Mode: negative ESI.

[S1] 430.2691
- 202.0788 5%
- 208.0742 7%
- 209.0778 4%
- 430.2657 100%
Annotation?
C26H37O5-; most likely C26H38O5 as [M-H]-. No structure assigned. The selected precursor is its M+1 isotope peak. (p = 0.74).

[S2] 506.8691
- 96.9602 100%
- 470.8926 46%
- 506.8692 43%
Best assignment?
Reads as inorganic or metal-containing ion. This scan alone may not settle the call. (p = 0.78).

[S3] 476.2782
- 196.0382 8% C5H11NO5P-
- 279.2332 88% C18H31O2-
- 476.2784 100% precursor
What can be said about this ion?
C23H43NO7P-; most likely C23H44NO7P as [M-H]-. No structure assigned. Class: Glycerophospholipids. (p = 1.00).

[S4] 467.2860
- 183.1754 17% C12H23O-
- 202.0788 18%
- 211.2067 12% C14H27O-
- 241.2172 18% C15H29O2-
- 287.2228 100% C16H31O4-
Annotation?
Ion formula probably C22H43O10-. (p = 0.52).

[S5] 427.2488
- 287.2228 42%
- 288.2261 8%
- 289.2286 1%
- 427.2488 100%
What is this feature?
Ion formula probably C26H35O5-.

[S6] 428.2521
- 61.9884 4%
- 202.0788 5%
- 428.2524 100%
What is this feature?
The ion is C26H35O5-. The selected precursor is its M+1 isotope peak. (p = 0.97).

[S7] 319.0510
- 126.9956 27% C6H4ClO-
- 175.1128 31% C12H15O-
- 275.0612 100% C13H17Cl2O2-
- 319.0510 93% precursor
Best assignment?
Ion formula probably C14H17Cl2O4-. (p = 0.52).
Candidates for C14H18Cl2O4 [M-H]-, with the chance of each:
0.10 O=C(O)C(Cl)C12CC3CC(C1)CC(C(Cl)C(=O)O)(C3)C2
0.90 other

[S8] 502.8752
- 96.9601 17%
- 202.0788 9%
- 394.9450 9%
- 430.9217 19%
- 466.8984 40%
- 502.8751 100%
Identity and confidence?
Reads as inorganic or metal-containing ion. (p = 0.80).

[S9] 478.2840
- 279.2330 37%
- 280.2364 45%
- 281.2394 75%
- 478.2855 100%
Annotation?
Ion formula probably C23H43NO7P-. The selected precursor is its M+2 isotope peak.

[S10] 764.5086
- 196.0380 5% C5H11NO5P-
- 202.0788 4%
- 279.2328 46% C18H31O2-
- 476.2779 100% C23H43NO7P-
- 477.2813 6%
Identity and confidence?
Ion formula probably C39H75NO11P-. (p = 0.89).

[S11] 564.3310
- 279.2326 100% C18H31O2-
- 504.3092 67% C25H47NO7P-
What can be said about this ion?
C27H51NO9P-; most likely C26H50NO7P as [M+HCOO]-. No structure assigned. Class: Glycerophospholipids. (p = 1.00).

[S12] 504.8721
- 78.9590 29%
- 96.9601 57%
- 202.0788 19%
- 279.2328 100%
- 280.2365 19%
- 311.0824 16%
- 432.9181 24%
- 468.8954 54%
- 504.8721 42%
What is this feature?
Reads as inorganic or metal-containing ion. This scan alone may not settle the call. (p = 0.78).

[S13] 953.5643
- 202.0788 2%
- 214.0485 2%
- 279.2333 62% C18H31O2-
- 280.2368 3%
- 476.2788 100% C23H43NO7P-
- 477.2817 6%
- 953.5698 2% precursor
Annotation?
Ion formula probably C46H87N2O14P2-. Class: Glycerophospholipids. (p = 0.84).

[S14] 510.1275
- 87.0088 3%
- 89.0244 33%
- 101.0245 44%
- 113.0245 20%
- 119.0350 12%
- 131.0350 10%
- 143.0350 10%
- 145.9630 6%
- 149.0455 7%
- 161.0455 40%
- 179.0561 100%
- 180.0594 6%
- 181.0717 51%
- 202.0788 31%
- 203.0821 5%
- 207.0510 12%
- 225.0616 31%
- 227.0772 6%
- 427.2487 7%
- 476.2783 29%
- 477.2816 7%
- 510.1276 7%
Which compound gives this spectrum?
Fragments with one fitting formula: 161.0455 C6H9O5-, 149.0455 C5H9O5-, 143.0350 C6H7O4-, 131.0350 C5H7O4-, 119.0350 C4H7O4-, 113.0245 C5H5O3-, 101.0245 C4H5O3-, 89.0244 C3H5O3-.

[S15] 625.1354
- 71.0140 21% C3H3O2-
- 115.0039 100% C4H3O4-
- 202.0788 9%
- 254.0588 64% C15H10O4-•
- 509.1248 90% C30H21O8-
Best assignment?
Ion formula probably C34H25O12-. (p = 0.54).

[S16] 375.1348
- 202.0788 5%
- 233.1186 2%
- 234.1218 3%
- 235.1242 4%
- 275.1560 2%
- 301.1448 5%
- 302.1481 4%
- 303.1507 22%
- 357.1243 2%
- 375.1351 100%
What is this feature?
Ranked ion formulas (unconfirmed): C20H21F2N2OS- (80% of fragment height); C22H19N2O4- (69% of fragment height). Top candidate: [M-H]- of C20H22F2N2OS. Under C20H21F2N2OS-: fragment formulas: 357.1243 C20H19F2N2S-, 303.1507 C20H19N2O-, 235.1242 C16H15N2-.

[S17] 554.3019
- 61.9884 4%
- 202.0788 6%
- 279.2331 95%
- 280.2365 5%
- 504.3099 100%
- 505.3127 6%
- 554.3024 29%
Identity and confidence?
Ion formula probably C26H50ClNO7P-.

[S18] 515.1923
- 139.0401 4% C7H7O3-
- 202.0788 11%
- 203.0829 2%
- 285.1502 1% C18H21O3-
- 291.1603 1% C17H23O4-
- 319.1549 2% C18H23O5-
- 320.1625 2% C18H24O5-•
- 347.1488 2%
- 515.1920 100% precursor
Best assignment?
Ion formula probably C27H31O10-. (p = 0.58).

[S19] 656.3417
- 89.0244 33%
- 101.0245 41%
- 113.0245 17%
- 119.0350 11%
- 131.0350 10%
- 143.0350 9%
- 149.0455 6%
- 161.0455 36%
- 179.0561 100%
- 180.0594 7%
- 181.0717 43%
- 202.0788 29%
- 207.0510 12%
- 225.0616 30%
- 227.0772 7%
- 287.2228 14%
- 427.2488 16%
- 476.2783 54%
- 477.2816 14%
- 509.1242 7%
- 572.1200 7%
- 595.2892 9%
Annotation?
Neutral losses: C6H12O6 to 476.2783. Fragments with one fitting formula: 161.0455 C6H9O5-, 149.0455 C5H9O5-, 143.0350 C6H7O4-, 131.0350 C5H7O4-, 119.0350 C4H7O4-, 113.0245 C5H5O3-, 101.0245 C4H5O3-, 89.0244 C3H5O3-.

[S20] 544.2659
- 196.0381 8%
- 202.0788 7%
- 279.2332 75% C18H31O2-
- 476.2785 100% C23H43NO7P-
- 477.2820 5%
- 544.2662 49% precursor
Annotation?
Likely the lipid LPE 18:2 (C23H44NO7P, [M-H+HCOONa]-). This ion alone may not settle the call. (p = 0.82).

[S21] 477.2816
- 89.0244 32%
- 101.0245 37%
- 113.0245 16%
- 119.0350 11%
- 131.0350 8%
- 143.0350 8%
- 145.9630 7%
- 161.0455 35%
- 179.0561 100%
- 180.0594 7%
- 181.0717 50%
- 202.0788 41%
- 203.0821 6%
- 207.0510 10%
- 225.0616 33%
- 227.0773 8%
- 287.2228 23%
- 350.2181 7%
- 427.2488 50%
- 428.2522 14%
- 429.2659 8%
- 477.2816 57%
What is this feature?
The ion is C23H43NO7P-. The selected precursor is its M+1 isotope peak.

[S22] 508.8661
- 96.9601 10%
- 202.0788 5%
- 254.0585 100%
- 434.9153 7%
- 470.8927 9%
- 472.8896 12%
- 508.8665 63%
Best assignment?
Reads as inorganic or metal-containing ion. This scan alone may not settle the call. (p = 0.78).
